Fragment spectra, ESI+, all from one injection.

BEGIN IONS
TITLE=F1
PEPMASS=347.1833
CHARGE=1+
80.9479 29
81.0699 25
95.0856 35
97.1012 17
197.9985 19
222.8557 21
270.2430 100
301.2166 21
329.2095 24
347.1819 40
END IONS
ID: Tentative composition C20H27O5+. This scan alone may not settle the call. Elutes at 253 s.

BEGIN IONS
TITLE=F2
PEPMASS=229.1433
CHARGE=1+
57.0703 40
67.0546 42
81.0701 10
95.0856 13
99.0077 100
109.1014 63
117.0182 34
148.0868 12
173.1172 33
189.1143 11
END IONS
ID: C12H21O4+; most likely C12H20O4 as [M+H]+. No structure assigned. This scan alone may not settle the call. Elutes at 254 s.

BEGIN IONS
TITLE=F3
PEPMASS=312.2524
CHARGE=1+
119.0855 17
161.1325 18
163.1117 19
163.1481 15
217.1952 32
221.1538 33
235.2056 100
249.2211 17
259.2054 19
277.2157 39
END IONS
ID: Mass differences fit H2O + NH3 to 277.2157. Tentative composition C18H34NO3+. Elutes at 256 s.
Ranked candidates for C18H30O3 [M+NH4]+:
- CC(=O)OC1(C)CCC2C(C)(C)CCCC2(C)C1CC=O: 0.21
- CC(=O)OC1CC2(C)OCCC2C2(C)CCCC(C)(C)C12: 0.06
- none of these: 0.73

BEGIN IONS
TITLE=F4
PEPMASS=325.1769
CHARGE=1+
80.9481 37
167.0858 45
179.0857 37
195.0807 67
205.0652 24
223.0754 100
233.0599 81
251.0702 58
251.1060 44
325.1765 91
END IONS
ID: Ion formula C14H30O6P+; adduct and structure open. This scan alone may not settle the call. Some main peaks are unassigned, so the spectrum may be mixed. Elutes at 264 s.

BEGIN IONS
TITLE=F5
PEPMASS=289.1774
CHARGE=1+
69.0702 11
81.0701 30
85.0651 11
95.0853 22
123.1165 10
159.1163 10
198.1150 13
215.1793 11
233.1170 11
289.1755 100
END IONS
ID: Tentative composition C16H26NaO3+. Elutes at 267 s.

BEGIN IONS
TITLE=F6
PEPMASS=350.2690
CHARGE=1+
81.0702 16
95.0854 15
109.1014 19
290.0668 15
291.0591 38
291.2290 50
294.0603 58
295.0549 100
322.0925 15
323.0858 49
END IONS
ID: Tentative composition C21H36NO3+. Elutes at 270 s.

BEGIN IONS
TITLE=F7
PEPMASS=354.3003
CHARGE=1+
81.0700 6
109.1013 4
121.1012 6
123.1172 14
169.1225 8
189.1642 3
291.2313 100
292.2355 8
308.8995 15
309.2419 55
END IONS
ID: Mass differences fit C2H7N to 309.2419. Tentative composition C21H40NO3+. Elutes at 276 s.

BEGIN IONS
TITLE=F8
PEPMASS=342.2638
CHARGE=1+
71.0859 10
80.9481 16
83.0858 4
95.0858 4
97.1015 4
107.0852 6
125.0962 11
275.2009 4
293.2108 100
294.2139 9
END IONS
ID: Peaks explained: 293.2108 C18H29O3+, 125.0962 C8H13O+. Tentatively the lipid FA 18:3;O2 methyl ester (C19H32O4, [M+NH4]+). Elutes at 289 s.

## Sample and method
Source given for the study: environmental samples
Instrument: Q Exactive
Preparation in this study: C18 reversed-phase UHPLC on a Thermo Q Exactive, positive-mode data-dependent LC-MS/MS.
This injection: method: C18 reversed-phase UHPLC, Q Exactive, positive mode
Study: EMP 500 Metabolomics
Tags: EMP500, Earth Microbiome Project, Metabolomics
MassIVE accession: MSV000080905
